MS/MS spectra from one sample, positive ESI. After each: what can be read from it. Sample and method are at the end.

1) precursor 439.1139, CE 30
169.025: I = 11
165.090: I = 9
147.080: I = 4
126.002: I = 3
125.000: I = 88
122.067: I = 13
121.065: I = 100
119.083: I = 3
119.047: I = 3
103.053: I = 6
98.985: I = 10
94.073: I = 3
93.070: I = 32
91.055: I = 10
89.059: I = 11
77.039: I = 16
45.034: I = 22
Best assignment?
By mass alone: 93.070 C7H9+, 91.055 C7H7+, 89.059 C4H9O2+, 77.039 C6H5+, 45.034 C2H5O+. Retention 5.1 min.

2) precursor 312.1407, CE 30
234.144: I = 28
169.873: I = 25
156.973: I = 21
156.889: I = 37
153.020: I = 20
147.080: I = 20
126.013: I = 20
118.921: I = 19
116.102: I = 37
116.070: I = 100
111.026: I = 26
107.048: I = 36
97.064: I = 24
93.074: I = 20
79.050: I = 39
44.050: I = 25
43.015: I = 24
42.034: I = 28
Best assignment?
By mass alone: 116.070 C5H10NO2+, 44.050 C2H6N+, 42.034 C2H4N+. Retention 4.8 min.

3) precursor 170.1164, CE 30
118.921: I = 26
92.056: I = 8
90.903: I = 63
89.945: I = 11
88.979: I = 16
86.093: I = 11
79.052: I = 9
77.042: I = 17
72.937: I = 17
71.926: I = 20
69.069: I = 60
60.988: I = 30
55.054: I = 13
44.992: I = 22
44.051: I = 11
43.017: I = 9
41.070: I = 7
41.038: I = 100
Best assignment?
By mass alone: 69.069 C5H9+, 55.054 C4H7+, 43.017 C2H3O+, 41.038 C3H5+. Retention 4.6 min.

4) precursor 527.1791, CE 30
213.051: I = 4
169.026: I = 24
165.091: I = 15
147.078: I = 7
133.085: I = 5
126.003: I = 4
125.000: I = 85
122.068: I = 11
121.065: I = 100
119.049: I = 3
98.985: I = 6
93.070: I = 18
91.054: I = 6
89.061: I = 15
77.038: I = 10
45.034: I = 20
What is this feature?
By mass alone: 93.070 C7H9+, 91.054 C7H7+, 89.061 C4H9O2+, 77.038 C6H5+, 45.034 C2H5O+. Commonly read as 89.061 (polyethylene glycol unit), though other structures fit. Retention 5.2 min.

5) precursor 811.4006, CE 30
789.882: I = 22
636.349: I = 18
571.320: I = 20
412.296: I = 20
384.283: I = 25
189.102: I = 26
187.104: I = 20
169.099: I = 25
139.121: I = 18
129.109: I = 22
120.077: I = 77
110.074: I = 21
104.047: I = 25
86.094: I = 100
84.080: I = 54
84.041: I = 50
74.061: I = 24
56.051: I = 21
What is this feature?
By mass alone: 84.080 C5H10N+, 74.061 C3H8NO+. Commonly read as 84.080 (lysine or pipecolate immonium), though other structures fit. The spectrum may be mixed. Retention 4.9 min.

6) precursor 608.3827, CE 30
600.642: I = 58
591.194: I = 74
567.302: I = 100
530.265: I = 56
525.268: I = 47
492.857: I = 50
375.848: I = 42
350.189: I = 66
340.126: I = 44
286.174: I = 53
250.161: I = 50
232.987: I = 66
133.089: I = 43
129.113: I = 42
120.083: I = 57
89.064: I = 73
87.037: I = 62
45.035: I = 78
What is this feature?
No annotation. Retention 4.7 min.

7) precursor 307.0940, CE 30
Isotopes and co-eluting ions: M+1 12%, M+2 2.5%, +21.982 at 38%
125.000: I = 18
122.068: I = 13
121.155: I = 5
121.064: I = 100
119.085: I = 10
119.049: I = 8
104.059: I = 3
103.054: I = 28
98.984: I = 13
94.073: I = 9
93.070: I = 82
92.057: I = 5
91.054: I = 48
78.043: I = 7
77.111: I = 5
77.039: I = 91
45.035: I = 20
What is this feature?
By mass alone: 103.054 C8H7+, 93.070 C7H9+, 91.054 C7H7+, 77.039 C6H5+. Commonly read as 91.054 (benzyl or tropylium), though other structures fit. Retention 4.8 min.

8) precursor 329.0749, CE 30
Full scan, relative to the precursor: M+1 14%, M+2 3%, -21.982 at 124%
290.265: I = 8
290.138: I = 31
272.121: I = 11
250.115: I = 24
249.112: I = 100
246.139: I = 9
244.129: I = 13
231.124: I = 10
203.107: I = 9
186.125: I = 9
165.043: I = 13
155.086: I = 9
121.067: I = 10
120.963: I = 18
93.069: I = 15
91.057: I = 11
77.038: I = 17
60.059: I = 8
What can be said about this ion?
By mass alone: 77.038 C6H5+. Retention 4.9 min.

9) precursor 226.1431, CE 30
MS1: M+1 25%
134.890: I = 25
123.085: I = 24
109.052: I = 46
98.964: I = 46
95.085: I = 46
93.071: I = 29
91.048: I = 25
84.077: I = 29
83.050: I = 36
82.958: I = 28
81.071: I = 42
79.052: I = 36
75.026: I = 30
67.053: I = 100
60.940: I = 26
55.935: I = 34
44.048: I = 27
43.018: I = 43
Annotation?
Ion formula probably C12H20NO3+. A better scan would help confirm this. Much of the strong signal is not assigned to this ion. Retention 4.8 min.

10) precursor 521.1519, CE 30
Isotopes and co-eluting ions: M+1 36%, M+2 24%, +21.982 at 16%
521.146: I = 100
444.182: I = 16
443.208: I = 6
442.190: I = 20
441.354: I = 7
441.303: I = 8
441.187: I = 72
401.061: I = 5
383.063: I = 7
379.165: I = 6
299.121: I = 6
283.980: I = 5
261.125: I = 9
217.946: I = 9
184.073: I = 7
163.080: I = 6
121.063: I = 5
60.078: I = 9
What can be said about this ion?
Neutral losses: HPO3 to 441.187. Retention 5.2 min.

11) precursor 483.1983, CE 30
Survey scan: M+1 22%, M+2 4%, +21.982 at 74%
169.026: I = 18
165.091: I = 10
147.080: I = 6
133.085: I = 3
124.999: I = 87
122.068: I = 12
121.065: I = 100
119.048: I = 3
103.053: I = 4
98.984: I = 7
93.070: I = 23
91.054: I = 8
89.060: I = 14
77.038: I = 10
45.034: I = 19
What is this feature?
By mass alone: 93.070 C7H9+, 91.054 C7H7+, 89.060 C4H9O2+, 77.038 C6H5+, 45.034 C2H5O+. Retention 5.2 min.

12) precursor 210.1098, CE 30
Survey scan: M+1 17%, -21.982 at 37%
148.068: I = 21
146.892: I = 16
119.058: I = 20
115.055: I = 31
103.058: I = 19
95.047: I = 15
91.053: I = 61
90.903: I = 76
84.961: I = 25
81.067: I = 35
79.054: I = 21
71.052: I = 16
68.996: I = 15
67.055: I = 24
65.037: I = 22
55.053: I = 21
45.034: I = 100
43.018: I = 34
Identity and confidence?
Neutral losses: C5H7NO3 to 81.067. By mass alone: 67.055 C5H7+, 45.034 C2H5O+, 43.018 C2H3O+. Retention 4.6 min.

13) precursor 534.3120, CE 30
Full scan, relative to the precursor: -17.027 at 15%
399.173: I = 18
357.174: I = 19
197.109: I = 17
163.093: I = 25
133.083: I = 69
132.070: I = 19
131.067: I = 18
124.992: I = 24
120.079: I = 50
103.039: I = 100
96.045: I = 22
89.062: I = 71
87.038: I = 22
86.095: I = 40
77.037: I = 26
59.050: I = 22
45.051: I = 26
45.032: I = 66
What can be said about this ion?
By mass alone: 103.039 C4H7O3+, 96.045 C5H6NO+. Retention 4.6 min.

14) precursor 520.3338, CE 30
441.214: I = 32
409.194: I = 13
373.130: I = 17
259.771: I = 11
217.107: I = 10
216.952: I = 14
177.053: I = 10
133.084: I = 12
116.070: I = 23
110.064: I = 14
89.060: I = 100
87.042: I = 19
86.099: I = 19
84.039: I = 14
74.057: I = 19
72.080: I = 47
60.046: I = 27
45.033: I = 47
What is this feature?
By mass alone: 116.070 C5H10NO2+, 89.060 C4H9O2+, 72.080 C4H10N+, 45.033 C2H5O+. Commonly read as 89.060 (polyethylene glycol unit), though other structures fit. Retention 4.6 min.

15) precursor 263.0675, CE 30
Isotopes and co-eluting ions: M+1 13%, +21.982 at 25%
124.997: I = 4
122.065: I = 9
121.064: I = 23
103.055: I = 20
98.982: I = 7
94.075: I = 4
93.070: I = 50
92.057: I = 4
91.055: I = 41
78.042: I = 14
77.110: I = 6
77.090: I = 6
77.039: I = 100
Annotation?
By mass alone: 93.070 C7H9+, 91.055 C7H7+, 77.039 C6H5+. Commonly read as 91.055 (benzyl or tropylium), though other structures fit. Retention 4.7 min.

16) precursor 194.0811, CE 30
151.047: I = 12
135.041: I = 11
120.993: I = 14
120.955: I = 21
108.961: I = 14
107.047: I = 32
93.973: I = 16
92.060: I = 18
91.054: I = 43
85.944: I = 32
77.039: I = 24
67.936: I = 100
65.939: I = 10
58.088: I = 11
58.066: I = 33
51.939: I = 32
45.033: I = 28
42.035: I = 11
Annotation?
Ion formula probably C10H12NO3+. Much of the strong signal is not assigned to this ion. Retention 4.7 min.

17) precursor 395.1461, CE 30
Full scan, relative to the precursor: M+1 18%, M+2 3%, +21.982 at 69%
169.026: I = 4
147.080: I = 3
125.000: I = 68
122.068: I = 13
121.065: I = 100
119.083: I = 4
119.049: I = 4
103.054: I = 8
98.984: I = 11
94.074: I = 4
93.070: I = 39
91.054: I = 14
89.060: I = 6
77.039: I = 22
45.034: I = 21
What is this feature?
By mass alone: 103.054 C8H7+, 93.070 C7H9+, 91.054 C7H7+, 89.060 C4H9O2+, 77.039 C6H5+, 45.034 C2H5O+. Retention 5.0 min.

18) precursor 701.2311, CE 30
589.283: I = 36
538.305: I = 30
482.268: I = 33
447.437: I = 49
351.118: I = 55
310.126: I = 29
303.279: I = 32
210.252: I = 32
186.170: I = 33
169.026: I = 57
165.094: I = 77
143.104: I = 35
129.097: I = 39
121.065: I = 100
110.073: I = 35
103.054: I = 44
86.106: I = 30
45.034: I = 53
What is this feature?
Ion formula probably C28H47O16P2+. Another ion of the same compound would help confirm this. Retention 5.0 min.

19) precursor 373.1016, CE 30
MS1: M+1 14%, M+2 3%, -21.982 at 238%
373.102: I = 4 (C14H23NaO8P+ (precursor))
294.139: I = 26
293.268: I = 4
293.135: I = 100 (C14H22NaO5+ loss of HPO3)
146.981: I = 4
121.063: I = 4 (C6H10NaO+)
Annotation?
Ion C14H23NaO8P+, likely [M+Na]+ of C14H23O8P; structure open. Another ion of the same compound would help confirm this. Retention 5.0 min.

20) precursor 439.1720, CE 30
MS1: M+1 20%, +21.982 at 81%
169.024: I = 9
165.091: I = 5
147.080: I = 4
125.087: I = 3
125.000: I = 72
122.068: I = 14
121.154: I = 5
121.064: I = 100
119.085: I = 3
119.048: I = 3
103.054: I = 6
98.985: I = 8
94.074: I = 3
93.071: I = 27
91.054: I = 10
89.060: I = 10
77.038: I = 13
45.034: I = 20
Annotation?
By mass alone: 169.024 C6H5N2O4+, 103.054 C8H7+, 93.071 C7H9+, 91.054 C7H7+, 89.060 C4H9O2+, 77.038 C6H5+, 45.034 C2H5O+. Retention 5.1 min.

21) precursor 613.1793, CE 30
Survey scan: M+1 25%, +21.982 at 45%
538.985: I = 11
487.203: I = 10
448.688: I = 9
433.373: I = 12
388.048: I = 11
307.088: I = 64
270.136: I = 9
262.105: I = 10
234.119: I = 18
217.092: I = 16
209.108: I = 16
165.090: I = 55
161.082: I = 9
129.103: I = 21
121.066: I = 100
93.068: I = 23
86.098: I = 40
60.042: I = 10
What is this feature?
By mass alone: 129.103 C6H13N2O+. Retention 4.9 min.

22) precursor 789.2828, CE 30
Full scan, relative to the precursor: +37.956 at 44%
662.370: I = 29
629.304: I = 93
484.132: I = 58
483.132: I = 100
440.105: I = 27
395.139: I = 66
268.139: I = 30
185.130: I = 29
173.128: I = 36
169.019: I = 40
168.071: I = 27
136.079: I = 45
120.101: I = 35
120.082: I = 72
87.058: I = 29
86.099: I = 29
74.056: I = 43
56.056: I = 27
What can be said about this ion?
By mass alone: 120.082 C8H10N+. Commonly read as 120.082 (phenylalanine immonium), though other structures fit. Retention 5.1 min.

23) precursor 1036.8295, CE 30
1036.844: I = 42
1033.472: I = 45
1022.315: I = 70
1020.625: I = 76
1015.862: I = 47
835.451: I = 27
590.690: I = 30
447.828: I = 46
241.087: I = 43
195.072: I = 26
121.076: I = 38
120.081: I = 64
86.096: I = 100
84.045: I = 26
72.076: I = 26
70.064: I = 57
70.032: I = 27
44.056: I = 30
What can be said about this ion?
By mass alone: 121.076 C7H9N2+, 120.081 C8H10N+, 86.096 C5H12N+. Commonly read as 120.081 (phenylalanine immonium), 86.096 (leucine or isoleucine immonium), though other structures fit. Retention 4.9 min.

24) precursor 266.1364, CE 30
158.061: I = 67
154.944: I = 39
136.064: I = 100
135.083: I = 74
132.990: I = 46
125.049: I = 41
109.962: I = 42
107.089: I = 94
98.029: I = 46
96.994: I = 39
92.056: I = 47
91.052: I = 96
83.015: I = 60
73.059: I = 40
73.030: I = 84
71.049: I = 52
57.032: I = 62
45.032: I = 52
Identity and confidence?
No annotation. Retention 4.8 min.

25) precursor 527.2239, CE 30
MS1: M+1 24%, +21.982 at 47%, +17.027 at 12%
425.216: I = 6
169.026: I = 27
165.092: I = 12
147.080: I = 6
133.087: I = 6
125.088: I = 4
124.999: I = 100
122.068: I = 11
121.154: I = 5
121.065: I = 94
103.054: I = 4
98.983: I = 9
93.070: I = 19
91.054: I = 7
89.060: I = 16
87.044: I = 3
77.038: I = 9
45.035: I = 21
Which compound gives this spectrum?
By mass alone: 133.087 C6H13O3+, 93.070 C7H9+, 91.054 C7H7+, 89.060 C4H9O2+, 77.038 C6H5+. Commonly read as 89.060 (polyethylene glycol unit), though other structures fit. Retention 5.3 min.

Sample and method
Instrument: Agilent 6530 QTOF
Preparation in this study: Serum extracted with chloroform/methanol/water; aqueous phase for metabolomics, organic phase for lipidomics; reversed-phase C18, Agilent 6530 QTOF, MS-only mode with pooled QC MS/MS.
Method: metabolomics, positive mode, reversed phase C18, Agilent 6530 QTOF
Run type: pooled QC
Run details: material: Blood (serum); chromatography: Reversed phase; Agilent ZORBAX Eclipse Plus C18 (50 x 2.1mm,1.8um)
Data set: A multi-omic census reveals obesity-associated microRNA miR-let-7 as novel instigator of adipose mitochondrial dysfunction and of intergenerational metabolic decline.
Accession: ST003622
